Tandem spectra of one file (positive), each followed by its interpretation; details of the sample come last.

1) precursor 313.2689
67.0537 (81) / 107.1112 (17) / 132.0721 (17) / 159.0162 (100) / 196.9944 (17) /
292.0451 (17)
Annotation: Ion formula probably C19H37O3+. This scan alone may not settle the call. Much of the strong signal is not assigned to this ion. Elutes at 28.2 min. Collision energy 20.

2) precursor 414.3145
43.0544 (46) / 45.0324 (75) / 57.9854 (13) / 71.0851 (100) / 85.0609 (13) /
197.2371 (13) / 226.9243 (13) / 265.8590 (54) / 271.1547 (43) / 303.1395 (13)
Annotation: Low-mass fragments fit 71.0851 C5H11+, 45.0324 C2H5O+, 43.0544 C3H7+. Elutes at 28.2 min. Collision energy 20.

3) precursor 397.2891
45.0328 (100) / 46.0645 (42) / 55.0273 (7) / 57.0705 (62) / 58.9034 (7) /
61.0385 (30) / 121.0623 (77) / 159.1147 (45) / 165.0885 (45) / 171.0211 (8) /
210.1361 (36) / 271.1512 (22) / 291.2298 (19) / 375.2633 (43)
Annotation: Low-mass fragments fit 57.0705 C4H9+, 55.0273 C2H3N2+, 46.0645 C2H8N+, 45.0328 C2H5O+. Candidate ion formulas, none certain: C19H37N6O3+ 0.09. Elutes at 28.2 min. Collision energy 20.

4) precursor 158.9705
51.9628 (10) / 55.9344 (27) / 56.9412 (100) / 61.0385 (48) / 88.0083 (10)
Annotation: Likely inorganic or metal-containing ion. (p = 0.65). Elutes at 28.2 min. Collision energy 20.

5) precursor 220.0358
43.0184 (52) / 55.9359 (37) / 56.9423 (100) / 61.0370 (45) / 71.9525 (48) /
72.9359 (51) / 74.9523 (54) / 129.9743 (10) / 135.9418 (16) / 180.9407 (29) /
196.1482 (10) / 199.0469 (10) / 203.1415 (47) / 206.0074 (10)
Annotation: Likely inorganic or metal-containing ion. (p = 0.65) The spectrum may be mixed. Elutes at 28.2 min. Collision energy 20.

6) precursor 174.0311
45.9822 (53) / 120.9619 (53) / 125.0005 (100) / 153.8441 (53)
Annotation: Likely inorganic or metal-containing ion. (p = 0.65). Elutes at 28.2 min. Collision energy 20.

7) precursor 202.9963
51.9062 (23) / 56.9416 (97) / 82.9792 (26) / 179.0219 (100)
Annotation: Likely inorganic or metal-containing ion. (p = 0.65). Elutes at 28.2 min. Collision energy 20.

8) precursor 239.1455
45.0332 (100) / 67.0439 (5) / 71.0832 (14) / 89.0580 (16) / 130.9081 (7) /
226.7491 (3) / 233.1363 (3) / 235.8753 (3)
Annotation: Tentatively pentaethylene glycol, OCCOCCOCCOCCOCCO (C10H22O6, [M+H]+). Likely class: Organooxygen compounds. This scan alone may not settle the call. (p = 0.59). Elutes at 28.2 min. Collision energy 20.
Possible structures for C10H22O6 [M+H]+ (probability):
- pentaethylene glycol, OCCOCCOCCOCCOCCO: 0.59
- other: 0.41
Assigned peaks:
- 45.0332 C2H5O+
- 89.0580 C4H9O2+

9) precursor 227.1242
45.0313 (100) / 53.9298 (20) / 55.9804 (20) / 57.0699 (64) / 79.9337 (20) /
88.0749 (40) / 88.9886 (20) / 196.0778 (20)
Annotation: Low-mass fragments fit 88.0749 C4H10NO+, 57.0699 C4H9+. Elutes at 28.2 min. Collision energy 20.

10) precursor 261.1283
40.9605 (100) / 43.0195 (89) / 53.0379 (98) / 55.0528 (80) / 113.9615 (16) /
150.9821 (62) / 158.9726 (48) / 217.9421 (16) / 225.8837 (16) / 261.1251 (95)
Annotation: Low-mass fragments fit 55.0528 C4H7+, 43.0195 C2H3O+. Elutes at 28.2 min. Collision energy 20.

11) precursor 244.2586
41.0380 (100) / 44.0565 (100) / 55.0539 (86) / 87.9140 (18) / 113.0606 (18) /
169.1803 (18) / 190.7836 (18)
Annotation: Low-mass fragments fit 41.0380 C3H5+. Elutes at 28.2 min. Collision energy 20.

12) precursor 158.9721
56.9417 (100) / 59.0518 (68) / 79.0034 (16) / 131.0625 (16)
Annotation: Likely inorganic or metal-containing ion. This scan alone may not settle the call. (p = 0.78). Elutes at 28.2 min. Collision energy 20.

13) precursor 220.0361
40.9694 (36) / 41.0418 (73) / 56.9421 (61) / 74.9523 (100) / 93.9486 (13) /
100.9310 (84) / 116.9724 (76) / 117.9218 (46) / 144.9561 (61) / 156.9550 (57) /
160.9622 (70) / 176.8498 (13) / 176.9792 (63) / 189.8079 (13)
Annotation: Likely inorganic or metal-containing ion. (p = 0.65). Elutes at 28.2 min. Collision energy 20.

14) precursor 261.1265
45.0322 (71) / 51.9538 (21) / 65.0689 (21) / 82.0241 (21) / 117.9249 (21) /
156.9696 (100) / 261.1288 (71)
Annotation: Ion formula C10H22NaO6+; adduct and structure open. This ion alone may not settle the call. Elutes at 28.2 min. Collision energy 20.

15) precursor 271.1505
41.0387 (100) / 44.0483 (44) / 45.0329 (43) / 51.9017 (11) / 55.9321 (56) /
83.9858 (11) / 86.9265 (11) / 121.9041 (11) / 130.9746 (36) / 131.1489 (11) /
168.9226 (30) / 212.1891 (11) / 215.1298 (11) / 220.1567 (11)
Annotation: Low-mass fragments fit 45.0329 C2H5O+, 44.0483 C2H6N+, 41.0387 C3H5+. Elutes at 28.2 min. Collision energy 20.

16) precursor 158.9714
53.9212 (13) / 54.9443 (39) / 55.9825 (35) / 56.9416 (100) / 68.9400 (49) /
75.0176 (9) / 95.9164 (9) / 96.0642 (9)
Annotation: Likely inorganic or metal-containing ion. (p = 0.65). Elutes at 28.2 min. Collision energy 20.

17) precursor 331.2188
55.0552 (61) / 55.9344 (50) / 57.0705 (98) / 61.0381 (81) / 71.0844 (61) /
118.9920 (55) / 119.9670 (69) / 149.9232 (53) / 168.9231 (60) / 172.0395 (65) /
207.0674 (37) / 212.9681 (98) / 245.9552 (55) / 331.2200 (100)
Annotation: Low-mass fragments fit 71.0844 C5H11+, 57.0705 C4H9+, 55.0552 C4H7+. Elutes at 28.3 min. Collision energy 20.

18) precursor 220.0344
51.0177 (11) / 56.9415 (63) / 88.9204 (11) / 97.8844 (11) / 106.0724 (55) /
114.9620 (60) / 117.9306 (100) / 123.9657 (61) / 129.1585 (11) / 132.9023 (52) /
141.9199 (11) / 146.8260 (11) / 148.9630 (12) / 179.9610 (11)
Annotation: Likely inorganic or metal-containing ion. (p = 0.65). Elutes at 28.3 min. Collision energy 20.

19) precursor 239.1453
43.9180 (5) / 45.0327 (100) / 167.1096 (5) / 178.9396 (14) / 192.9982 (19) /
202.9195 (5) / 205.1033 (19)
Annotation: C10H23O6+; most likely C10H22O6 as [M+H]+. No structure assigned. Likely class: Organooxygen compounds. This scan alone may not settle the call. (p = 0.90). Elutes at 28.3 min. Collision energy 20.
Possible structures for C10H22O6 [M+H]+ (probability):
- pentaethylene glycol, OCCOCCOCCOCCOCCO: 0.26
- other: 0.74
Assigned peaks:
- 45.0327 C2H5O+

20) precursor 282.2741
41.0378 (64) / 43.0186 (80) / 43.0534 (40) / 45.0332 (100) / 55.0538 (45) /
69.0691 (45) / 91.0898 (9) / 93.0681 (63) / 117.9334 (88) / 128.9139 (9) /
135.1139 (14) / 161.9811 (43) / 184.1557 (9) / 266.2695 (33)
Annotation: Ion formula probably C18H36NO+. This scan alone may not settle the call. (p = 0.77). Elutes at 28.3 min. Collision energy 20.
Assigned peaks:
- 41.0378 C3H5+
- 43.0186 C2H3O+
- 43.0534 C3H7+
- 45.0332 C2H5O+
- 55.0538 C4H7+
- 69.0691 C5H9+
- 93.0681 C7H9+

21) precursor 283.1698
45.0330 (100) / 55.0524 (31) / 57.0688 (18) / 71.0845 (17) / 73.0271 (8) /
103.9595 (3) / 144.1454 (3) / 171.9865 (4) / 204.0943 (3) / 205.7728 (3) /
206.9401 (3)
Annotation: Tentatively Hexaethylene glycol, OCCOCCOCCOCCOCCOCCO (C12H26O7, [M+H]+). Likely class: Organooxygen compounds. This scan alone may not settle the call. (p = 0.64) The spectrum may be mixed. Elutes at 28.3 min. Collision energy 20.
Possible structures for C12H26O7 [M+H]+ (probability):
- Hexaethylene glycol, OCCOCCOCCOCCOCCOCCO: 0.64
- other: 0.36
Assigned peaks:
- 45.0330 C2H5O+
- 55.0524 C4H7+
- 57.0688 C4H9+
- 71.0845 C5H11+
- 73.0271 C3H5O2+

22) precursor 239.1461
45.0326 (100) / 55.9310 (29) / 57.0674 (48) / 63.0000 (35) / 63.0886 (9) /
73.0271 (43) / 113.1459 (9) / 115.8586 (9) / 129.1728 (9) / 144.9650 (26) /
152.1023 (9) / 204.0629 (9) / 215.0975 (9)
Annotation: C10H23O6+; most likely C10H22O6 as [M+H]+. No structure assigned. Likely class: Organooxygen compounds. This scan alone may not settle the call. (p = 0.90). Elutes at 28.3 min. Collision energy 20.
Possible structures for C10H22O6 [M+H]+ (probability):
- pentaethylene glycol, OCCOCCOCCOCCOCCO: 0.26
- other: 0.74
Assigned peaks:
- 45.0326 C2H5O+
- 73.0271 C3H5O2+

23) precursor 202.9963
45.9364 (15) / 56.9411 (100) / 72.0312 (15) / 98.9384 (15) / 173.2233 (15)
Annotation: Likely inorganic or metal-containing ion. (p = 0.65). Elutes at 28.3 min. Collision energy 20.

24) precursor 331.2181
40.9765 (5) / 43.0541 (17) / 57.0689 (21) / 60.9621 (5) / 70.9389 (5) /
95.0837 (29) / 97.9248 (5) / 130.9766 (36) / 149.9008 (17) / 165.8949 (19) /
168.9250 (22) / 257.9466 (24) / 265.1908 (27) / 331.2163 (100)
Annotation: Low-mass fragments fit 57.0689 C4H9+, 43.0541 C3H7+. Elutes at 28.3 min. Collision energy 20.

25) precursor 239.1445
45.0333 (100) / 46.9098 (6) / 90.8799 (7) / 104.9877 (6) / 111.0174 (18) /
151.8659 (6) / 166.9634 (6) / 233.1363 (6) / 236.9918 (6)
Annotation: C10H23O6+; most likely C10H22O6 as [M+H]+. No structure assigned. Likely class: Organooxygen compounds. This scan alone may not settle the call. (p = 0.90). Elutes at 28.3 min. Collision energy 20.
Possible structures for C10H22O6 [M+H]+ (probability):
- pentaethylene glycol, OCCOCCOCCOCCOCCO: 0.26
- other: 0.74
Assigned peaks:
- 45.0333 C2H5O+

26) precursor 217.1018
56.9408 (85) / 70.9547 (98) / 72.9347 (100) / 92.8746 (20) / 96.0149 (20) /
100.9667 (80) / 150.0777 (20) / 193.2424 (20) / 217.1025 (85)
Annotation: Likely inorganic or metal-containing ion. This scan alone may not settle the call. (p = 0.78). Elutes at 28.3 min. Collision energy 20.

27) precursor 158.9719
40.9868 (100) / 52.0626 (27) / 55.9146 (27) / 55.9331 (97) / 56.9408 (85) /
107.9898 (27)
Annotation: Likely inorganic or metal-containing ion. (p = 0.65). Elutes at 28.3 min. Collision energy 20.

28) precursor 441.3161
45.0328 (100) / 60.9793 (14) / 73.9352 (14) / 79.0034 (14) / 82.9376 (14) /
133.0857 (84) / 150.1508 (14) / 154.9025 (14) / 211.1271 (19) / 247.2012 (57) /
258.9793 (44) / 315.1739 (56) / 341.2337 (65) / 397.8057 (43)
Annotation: Ion formula probably C25H45O6+. This scan alone may not settle the call. Much of the strong signal is not assigned to this ion. Elutes at 28.3 min. Collision energy 20.

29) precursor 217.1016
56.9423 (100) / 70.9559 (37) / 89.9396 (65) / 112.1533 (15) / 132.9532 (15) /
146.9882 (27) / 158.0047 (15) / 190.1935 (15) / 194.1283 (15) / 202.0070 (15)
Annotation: Likely inorganic or metal-containing ion. This scan alone may not settle the call. (p = 0.78). Elutes at 28.3 min. Collision energy 20.

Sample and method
Organism or sample type: Homo sapiens
MS platform: Bruker TIMS tof MS
Extract: untreated raw urine
Material: urine
Run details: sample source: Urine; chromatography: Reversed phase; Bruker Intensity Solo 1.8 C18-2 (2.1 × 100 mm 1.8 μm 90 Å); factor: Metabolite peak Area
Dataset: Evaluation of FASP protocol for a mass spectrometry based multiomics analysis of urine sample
